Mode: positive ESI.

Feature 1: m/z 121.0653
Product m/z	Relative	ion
77.0390	44.8	C6H5+
78.0442	5.2
91.0550	40.9	C7H7+
93.0707	5.1	C7H9+
94.0423	17.5	C6H6O+•
95.0495	45.7	C6H7O+
96.0529	3.5
102.0460	13.0	C8H6+•
103.0548	42.5	C8H7+
104.0601	5.5
105.0452	100.0
106.0482	10.4
121.0643	15.5	precursor
Call: Ion formula C8H9O+; adduct and structure open. (p = 1.00). Retention time: 0.3 min.

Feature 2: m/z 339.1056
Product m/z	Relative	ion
137.0580	10.1	C6H10NaO2+
158.9980	7.6
177.0039	5.8	C5H5O7+
187.0495	7.2
229.0349	7.6	C9H9O7+
337.1065	7.8
339.1070	100.0	precursor
Call: Tentatively Hydroxytyrosol 1-O-glucoside, OCC1OC(OCCc2ccc(O)c(O)c2)C(O)C(O)C1O or a related isomer (C14H20O8, [M+Na]+). This ion alone may not settle the call. (p = 0.52). Retention time: 0.7 min.

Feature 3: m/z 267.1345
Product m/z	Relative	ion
84.0453	9.9	C4H6NO+
93.0689	4.0
103.0556	8.7	C8H7+
105.0440	2.9
120.0820	2.6
121.0652	100.0	C8H9O+
122.0694	12.4
130.0505	12.1	C5H8NO3+
137.0614	2.6
138.0910	2.6
250.1093	7.1	C13H16NO4+
Call: [M+H]+ of C13H18N2O4; best candidate, uncertain: gamma-glutamyltyramine, NC(CCC(=O)NCCc1ccc(O)cc1)C(=O)O. Class: Carboxylic acids and derivatives. (p = 0.69). Retention time: 0.7 min.
Chance of each structure for C13H18N2O4 [M+H]+: 69% gamma-glutamyltyramine, NC(CCC(=O)NCCc1ccc(O)cc1)C(=O)O; 5% NC(=O)CCC(NCCc1ccc(O)cc1)C(=O)O; 26% something else

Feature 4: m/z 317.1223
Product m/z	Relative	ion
105.0335	11.7	C7H5O+
119.0491	10.5	C8H7O+
129.0719	14.0
133.0661	11.8	C9H9O+
137.0597	100.0	C8H9O2+
138.0620	8.7
139.0394	8.7	C7H7O3+
147.0439	8.6	C9H7O2+
149.0610	52.6	C9H9O2+
151.0762	43.1	C9H11O2+
157.0653	14.6	C11H9O+
161.0598	22.4	C10H9O2+
165.0565	12.9
167.0706	8.3	C9H11O3+
173.0606	10.6	C11H9O2+
175.0763	23.2	C11H11O2+
179.0711	32.1	C10H11O3+
185.0617	10.2
191.0706	15.2	C11H11O3+
199.0768	8.2	C13H11O2+
203.0711	32.8	C12H11O3+
245.0814	9.2	C14H13O4+
Call: Tentatively Hydroxytyrosol 1-O-glucoside, OCC1OC(OCCc2ccc(O)c(O)c2)C(O)C(O)C1O or a related isomer (C14H20O8, [M+H]+). (p = 0.56). Retention time: 0.7 min.
Chance of each structure for C14H20O8 [M+H]+: 11% Hydroxytyrosol 1-O-glucoside, OCC1OC(OCCc2ccc(O)c(O)c2)C(O)C(O)C1O; 89% something else

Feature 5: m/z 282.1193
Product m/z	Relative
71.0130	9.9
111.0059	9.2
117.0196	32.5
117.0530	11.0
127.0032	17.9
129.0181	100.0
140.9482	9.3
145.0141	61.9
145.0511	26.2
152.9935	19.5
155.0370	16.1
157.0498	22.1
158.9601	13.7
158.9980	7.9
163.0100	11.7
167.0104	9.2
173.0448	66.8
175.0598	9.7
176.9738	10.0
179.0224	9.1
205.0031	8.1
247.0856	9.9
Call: By mass alone: 117.0196 C4H5O4+, 71.0130 C3H3O2+. Retention time: 1.0 min.

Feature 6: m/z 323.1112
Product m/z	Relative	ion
85.0287	11.4	C4H5O2+
98.9761	4.9
103.0554	5.1	C8H7+
116.9849	3.8
117.0339	3.7	C8H5O+
121.0653	29.2	C8H9O+
122.0692	9.6
127.0386	5.8	C6H7O3+
135.0442	6.7	C8H7O2+
145.0267	5.3	C7H6NaO2+
145.0498	6.5	C6H9O4+
147.0437	7.5	C9H7O2+
162.0580	3.9
163.0406	14.6	C9H7O3+
179.0488	7.4	C13H7O+
180.0470	3.1
195.0199	3.9
213.0427	6.0
219.0184	6.1
237.0313	8.7
238.0334	3.4
323.1118	100.0	precursor
Call: Likely Salidroside, OCC1OC(OCCc2ccc(O)cc2)C(O)C(O)C1O or a close isomer (C14H20O7, [M+Na]+). This ion alone may not settle the call. (p = 0.71). Retention time: 1.2 min.

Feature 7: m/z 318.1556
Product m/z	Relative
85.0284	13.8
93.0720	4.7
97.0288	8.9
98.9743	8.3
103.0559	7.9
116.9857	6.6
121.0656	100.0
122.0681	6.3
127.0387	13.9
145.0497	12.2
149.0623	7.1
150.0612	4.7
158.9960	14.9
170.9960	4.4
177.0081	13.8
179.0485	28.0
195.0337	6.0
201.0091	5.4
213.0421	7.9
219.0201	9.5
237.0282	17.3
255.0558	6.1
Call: By mass alone: 121.0656 C8H9O+, 85.0284 C4H5O2+. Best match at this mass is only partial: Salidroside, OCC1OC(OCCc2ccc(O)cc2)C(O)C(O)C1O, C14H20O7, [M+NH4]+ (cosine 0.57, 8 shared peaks). Retention time: 1.2 min.

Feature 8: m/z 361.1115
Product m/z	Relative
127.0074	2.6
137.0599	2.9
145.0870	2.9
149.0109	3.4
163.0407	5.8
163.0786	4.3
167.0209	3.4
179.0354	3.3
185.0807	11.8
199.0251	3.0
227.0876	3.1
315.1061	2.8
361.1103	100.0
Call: Precursor loses CH2O2 to 315.1061, C6H8O6 to 185.0807. By mass alone: 145.0870 C7H13O3+. Tentative formulas, best first: C11H25N2O7S2+ (score 0.13, explains 100%). Retention time: 1.3 min.

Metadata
Source given for the study: food metagenome
Acquired on: maXis
Preparation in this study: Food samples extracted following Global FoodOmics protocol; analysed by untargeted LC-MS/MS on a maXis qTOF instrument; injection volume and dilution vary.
Method: dilution 1x
Material: thyme
Project: GFOP - subsets - Qemistree
Keywords: food, global foodomics
